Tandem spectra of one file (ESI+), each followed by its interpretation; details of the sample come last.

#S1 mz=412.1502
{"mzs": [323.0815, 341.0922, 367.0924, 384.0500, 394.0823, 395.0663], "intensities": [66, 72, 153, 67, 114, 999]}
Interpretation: Composition C21H22N3O6+; not identified further. Much of the strong signal is not assigned to this ion. Elutes at 48.7 min.

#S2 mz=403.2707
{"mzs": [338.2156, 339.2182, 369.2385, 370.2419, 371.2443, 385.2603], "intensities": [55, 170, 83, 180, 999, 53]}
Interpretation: Neutral losses: CH4O to 371.2443. Tentative formulas, best first: C21H39O7+ (54% of fragment height). Elutes at 49.2 min.

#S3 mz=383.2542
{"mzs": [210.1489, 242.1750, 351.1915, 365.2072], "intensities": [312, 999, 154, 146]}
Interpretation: Ion formula probably C20H35N2O5+. Another ion of the same compound would help confirm this. Confidence 0.75. Elutes at 49.4 min.
Fragment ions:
- 242.1750: C13H24NO3+
- 210.1489: C12H20NO2+

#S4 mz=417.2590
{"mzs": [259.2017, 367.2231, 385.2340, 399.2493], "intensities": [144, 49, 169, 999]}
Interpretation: Ion formula probably C20H37N2O7+. Confidence 0.54. Elutes at 49.4 min.
Fragment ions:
- 399.2493: C20H35N2O6+ loss of H2O
- 385.2340: C19H33N2O6+ loss of CH4O
- 367.2231: C19H31N2O5+ loss of CH6O2
- 259.2017: C13H27N2O3+

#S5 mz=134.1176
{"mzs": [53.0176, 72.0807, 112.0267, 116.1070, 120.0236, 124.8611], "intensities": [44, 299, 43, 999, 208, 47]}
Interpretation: Ion formula probably C6H16NO2+. The call may need more than this one scan. Confidence 0.84. Elutes at 50.1 min.
Fragment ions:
- 116.1070: C6H14NO+ loss of H2O
- 72.0807: C4H10N+ loss of C2H6O2

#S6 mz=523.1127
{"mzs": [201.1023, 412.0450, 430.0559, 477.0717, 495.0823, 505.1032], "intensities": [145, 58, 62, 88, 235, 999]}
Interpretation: Neutral losses: H2O to 505.1032, C2H4 to 495.0823. Tentative formulas, best first: C29H19N2O8+ (91% of fragment height). Elutes at 50.3 min.

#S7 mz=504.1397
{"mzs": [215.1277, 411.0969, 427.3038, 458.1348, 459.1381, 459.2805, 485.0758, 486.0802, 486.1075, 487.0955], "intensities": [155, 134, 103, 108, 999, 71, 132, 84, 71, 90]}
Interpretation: Neutral losses: CH2O2 to 458.1348. Elutes at 50.4 min.

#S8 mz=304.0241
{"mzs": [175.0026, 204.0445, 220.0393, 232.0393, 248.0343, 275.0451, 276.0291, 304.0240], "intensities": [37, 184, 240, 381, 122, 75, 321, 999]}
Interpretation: Likely metal adduct ion. Confidence 0.57. Elutes at 51.3 min.

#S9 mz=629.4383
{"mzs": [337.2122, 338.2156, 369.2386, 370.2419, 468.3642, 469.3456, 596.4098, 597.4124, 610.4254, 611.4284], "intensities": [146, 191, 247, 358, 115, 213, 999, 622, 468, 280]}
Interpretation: Neutral losses: H2O to 611.4284, CH4O to 597.4124. Elutes at 52.0 min.

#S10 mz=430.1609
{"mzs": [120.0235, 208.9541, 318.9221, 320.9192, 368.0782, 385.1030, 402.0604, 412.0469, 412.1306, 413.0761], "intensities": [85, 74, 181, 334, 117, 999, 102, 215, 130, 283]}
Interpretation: Ion formula probably C21H24N3O7+. Much of the strong signal is not assigned to this ion. Elutes at 52.4 min.

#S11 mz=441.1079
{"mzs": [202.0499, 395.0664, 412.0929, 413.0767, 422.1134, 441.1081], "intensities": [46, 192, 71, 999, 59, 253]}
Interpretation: Ion formula probably C25H17N2O6+. Confidence 0.54. Elutes at 52.8 min.
Chance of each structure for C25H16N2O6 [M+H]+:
- CCOC(=O)c1ccc(N2C(=O)c3ccc(-c4nc5ccccc5c(=O)o4)cc3C2=O)cc1 13%
- CCOC(=O)c1cccc(N2C(=O)c3ccc(-c4nc5ccccc5c(=O)o4)cc3C2=O)c1 (in silico) 4%
- not listed 83%
Fragment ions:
- 441.1081: C25H17N2O6+ precursor
- 413.0767: C23H13N2O6+ loss of C2H4
- 202.0499: C11H8NO3+

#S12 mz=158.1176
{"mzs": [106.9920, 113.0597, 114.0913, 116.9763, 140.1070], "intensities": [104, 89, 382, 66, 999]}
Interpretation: Ion formula probably C8H16NO2+. The call may need more than this one scan. Confidence 0.68. Elutes at 53.4 min.
Fragment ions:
- 140.1070: C8H14NO+ loss of H2O
- 114.0913: C6H12NO+ loss of C2H4O
- 113.0597: C6H9O2+ loss of C2H7N

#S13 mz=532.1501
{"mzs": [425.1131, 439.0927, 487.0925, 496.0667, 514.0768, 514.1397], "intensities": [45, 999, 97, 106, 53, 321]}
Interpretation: Ion C31H22N3O6+, likely [M+H]+ of C31H21N3O6; structure open. Confidence 0.72. Elutes at 53.8 min.
Chance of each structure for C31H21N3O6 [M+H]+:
- O=C(O)c1ccccc1C(=O)c1ccc(O)c(N=Nc2c(O)c(C(=O)Nc3ccccc3)cc3ccccc23)c1 15%
- not listed 85%
Fragment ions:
- 514.1397: C31H20N3O5+ loss of H2O
- 487.0925: C29H15N2O6+ loss of C2H7N
- 439.0927: C25H15N2O6+ loss of C6H7N
- 425.1131: C25H17N2O5+

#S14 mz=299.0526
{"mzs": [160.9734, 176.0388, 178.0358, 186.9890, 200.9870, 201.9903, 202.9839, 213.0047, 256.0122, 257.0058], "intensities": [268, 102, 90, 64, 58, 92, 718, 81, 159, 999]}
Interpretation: Ion formula probably C14H15Cl2N2O+. The selected precursor is its M+2 isotope peak. Elutes at 54.0 min.

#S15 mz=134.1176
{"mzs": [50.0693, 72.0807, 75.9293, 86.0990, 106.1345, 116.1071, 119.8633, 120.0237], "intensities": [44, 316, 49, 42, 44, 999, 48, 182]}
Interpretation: Ion formula probably C6H16NO2+. The call may need more than this one scan. Confidence 0.82. Elutes at 54.1 min.
Fragment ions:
- 116.1071: C6H14NO+ loss of H2O
- 72.0807: C4H10N+ loss of C2H6O2

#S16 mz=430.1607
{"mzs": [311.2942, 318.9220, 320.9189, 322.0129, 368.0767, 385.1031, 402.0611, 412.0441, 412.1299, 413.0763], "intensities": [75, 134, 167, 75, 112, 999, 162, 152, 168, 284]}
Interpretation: Ion formula probably C21H24N3O7+. Elutes at 55.1 min.

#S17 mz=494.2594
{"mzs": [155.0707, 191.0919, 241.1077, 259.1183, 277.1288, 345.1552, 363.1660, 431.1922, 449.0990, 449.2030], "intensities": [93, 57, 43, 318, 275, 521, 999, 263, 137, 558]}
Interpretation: Neutral losses: C2H7N to 449.2030. Tentative formulas, best first: C22H40NO11+ (91% of fragment height). Under C22H40NO11+: main product ions: 449.2030 C20H33O11+, 431.1922 C20H31O10+, 363.1660 C16H27O9+, 345.1552 C16H25O8+, 277.1288 C12H21O7+, 259.1183 C12H19O6+, 241.1077 C12H17O5+, 191.0919 C8H15O5+, 155.0707 C8H11O3+. Elutes at 55.4 min.

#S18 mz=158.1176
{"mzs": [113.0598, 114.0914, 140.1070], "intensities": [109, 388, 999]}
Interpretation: Ion C8H16NO2+, likely [M+H]+ of C8H15NO2; structure open. Confidence 0.88. Elutes at 55.5 min.
Fragment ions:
- 140.1070: C8H14NO+ loss of H2O
- 114.0914: C6H12NO+ loss of C2H4O
- 113.0598: C6H9O2+ loss of C2H7N

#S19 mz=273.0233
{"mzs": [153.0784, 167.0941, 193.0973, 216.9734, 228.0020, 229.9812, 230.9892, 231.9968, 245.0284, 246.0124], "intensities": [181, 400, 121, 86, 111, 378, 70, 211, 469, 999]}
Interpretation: Neutral losses: HCN to 246.0124, CO to 245.0284, CH3NO to 228.0020. Tentative formulas, best first: C10H14BrN2O2+ (98% of fragment height). Elutes at 55.5 min.

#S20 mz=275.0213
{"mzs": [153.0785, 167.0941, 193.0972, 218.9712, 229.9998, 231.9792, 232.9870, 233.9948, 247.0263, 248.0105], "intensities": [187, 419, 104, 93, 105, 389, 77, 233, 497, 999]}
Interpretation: Neutral losses: HCN to 248.0105, CO to 247.0263, CH3NO to 229.9998. Elutes at 55.6 min.

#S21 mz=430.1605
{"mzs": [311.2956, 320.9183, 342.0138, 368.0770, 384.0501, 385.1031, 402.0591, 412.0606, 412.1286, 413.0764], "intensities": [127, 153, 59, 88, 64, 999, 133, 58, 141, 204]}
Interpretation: Ion formula probably C21H24N3O7+. Confidence 0.52. Elutes at 56.2 min.
Chance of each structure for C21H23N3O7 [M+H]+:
- Amicycline, CN(C)C1C(=O)C(C(N)=O)=C(O)C2(O)C(=O)C3=C(O)c4c(ccc(N)c4O)CC3CC12 20%
- not listed 80%
Fragment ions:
- 412.1286: C21H20N2O7+•
- 385.1031: C19H17N2O7+ loss of C2H7N

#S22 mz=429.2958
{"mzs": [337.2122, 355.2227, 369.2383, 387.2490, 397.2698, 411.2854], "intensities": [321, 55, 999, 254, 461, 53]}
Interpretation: Neutral losses: CH4O to 397.2698, C3H6 to 387.2490. Tentative formulas, best first: C22H41N2O6+ (86% of fragment height). If right, neutral C22H40N2O6, [M+H]+. Under C22H41N2O6+: peaks explained: 411.2854 C22H39N2O5+, 397.2698 C21H37N2O5+, 387.2490 C19H35N2O6+, 369.2383 C19H33N2O5+, 355.2227 C18H31N2O5+. Elutes at 56.4 min.

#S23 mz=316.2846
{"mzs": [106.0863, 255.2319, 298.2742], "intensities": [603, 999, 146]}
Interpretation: [M+H]+ of C18H37NO3; a weak lead is N,N-bis(2-hydroxyethyl)tetradecanamide, CCCCCCCCCCCCCC(=O)N(CCO)CCO or something close to it. Likely class: Fatty Acyls. Confidence 0.52. Elutes at 57.3 min.
Chance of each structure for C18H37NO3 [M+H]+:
- N,N-bis(2-hydroxyethyl)tetradecanamide, CCCCCCCCCCCCCC(=O)N(CCO)CCO 42%
- not listed 58%
Fragment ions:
- 298.2742: C18H36NO2+ loss of H2O
- 255.2319: C16H31O2+ loss of C2H7NO
- 106.0863: C4H12NO2+

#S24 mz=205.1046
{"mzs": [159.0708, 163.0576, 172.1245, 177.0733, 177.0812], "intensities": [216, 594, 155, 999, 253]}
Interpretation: Ion formula probably C13H17S+. The call may need more than this one scan. Confidence 0.73. Elutes at 57.6 min.
Fragment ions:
- 177.0733: C11H13S+ loss of C2H4
- 172.1245: C13H16+•
- 163.0576: C10H11S+ loss of C3H6

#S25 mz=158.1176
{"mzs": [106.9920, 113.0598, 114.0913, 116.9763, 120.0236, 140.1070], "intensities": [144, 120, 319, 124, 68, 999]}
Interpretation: Ion formula probably C8H16NO2+. The call may need more than this one scan. Confidence 0.71. Elutes at 57.8 min.
Fragment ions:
- 140.1070: C8H14NO+ loss of H2O
- 114.0913: C6H12NO+ loss of C2H4O
- 113.0598: C6H9O2+ loss of C2H7N

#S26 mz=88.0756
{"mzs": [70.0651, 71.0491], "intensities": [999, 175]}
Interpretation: Ion C4H10NO+, likely [M+H]+ of C4H9NO; structure open. Confidence 0.93. Elutes at 57.8 min.
Chance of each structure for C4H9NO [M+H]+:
- 3-aminobut-3-en-2-ol, C=C(N)C(C)O 26%
- 2-methylazetidin-2-ol, CC1(O)CCN1 14%
- 3-methylazetidin-2-ol, CC1CNC1O 9%
- 2-(1-Aziridinyl)ethanol, OCCN1CC1 5%
- 1-iminobutan-2-ol, CCC(O)C=N 4%
- not listed 42%
Fragment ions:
- 71.0491: C4H7O+ loss of NH3
- 70.0651: C4H8N+ loss of H2O

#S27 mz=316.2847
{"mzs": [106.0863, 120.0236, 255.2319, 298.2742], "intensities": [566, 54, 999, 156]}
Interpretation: Neutral losses: H2O to 298.2742. Tentative formulas, best first: C18H38NO3+ (49% of fragment height). If right, neutral C18H37NO3, [M+H]+. Under C18H38NO3+: assigned ions: 298.2742 C18H36NO2+, 255.2319 C16H31O2+, 106.0863 C4H12NO2+. Elutes at 58.3 min.

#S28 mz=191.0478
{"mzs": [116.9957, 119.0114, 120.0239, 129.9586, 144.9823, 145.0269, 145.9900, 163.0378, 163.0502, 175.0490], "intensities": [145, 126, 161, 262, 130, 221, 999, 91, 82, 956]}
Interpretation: Neutral losses: C2H7N to 145.9900. Elutes at 58.4 min.

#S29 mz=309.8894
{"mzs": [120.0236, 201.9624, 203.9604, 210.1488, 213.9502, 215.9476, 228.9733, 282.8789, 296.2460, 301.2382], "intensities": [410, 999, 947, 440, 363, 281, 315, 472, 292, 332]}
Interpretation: Likely inorganic or metal-containing ion. Confidence 0.80. Elutes at 58.5 min.

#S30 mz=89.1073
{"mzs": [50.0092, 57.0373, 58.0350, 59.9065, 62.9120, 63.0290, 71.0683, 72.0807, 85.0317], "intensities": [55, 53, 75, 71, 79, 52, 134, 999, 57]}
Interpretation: Neutral losses: NH3 to 72.0807. Tentative formulas, best first: C4H13N2+ (32% of fragment height). Elutes at 58.8 min.

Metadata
Source given for the study: environmental samples
Acquired on: LTQ Orbitrap Velos Pro
Sample: time: day 21; microcosm type: biotic; material: stream water; health: hydraulic fracturing unimpacted; treatment: DBNPA biocide; setting: East Elk stream
Data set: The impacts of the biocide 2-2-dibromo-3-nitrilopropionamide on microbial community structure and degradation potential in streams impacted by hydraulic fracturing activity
